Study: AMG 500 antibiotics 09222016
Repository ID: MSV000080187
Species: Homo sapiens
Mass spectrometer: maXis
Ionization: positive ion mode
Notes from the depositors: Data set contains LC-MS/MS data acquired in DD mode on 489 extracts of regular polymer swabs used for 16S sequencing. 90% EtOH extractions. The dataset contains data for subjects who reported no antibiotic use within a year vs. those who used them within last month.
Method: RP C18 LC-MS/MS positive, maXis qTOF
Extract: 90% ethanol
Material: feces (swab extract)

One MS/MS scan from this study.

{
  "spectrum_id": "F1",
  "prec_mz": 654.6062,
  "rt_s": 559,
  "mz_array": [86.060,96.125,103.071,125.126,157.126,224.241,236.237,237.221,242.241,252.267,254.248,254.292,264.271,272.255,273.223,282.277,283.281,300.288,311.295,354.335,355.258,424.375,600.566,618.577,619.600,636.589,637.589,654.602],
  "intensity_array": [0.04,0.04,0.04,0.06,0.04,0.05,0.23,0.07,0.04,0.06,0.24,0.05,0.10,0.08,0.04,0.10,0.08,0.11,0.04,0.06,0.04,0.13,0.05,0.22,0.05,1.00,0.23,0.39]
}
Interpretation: Likely formula C40H79NO5 ([M+H]+, ion C40H80NO5+). A better scan would help confirm this. Estimated probability 0.74.
Peak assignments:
- 236.237 C16H30N+
- 237.221 C16H29O+
- 252.267 C17H34N+
- 254.248 C16H32NO+
- 282.277 C18H36NO+
- 354.335 C22H44NO2+
- 636.589 C40H78NO4+ loss of H2O
- 654.602 precursor
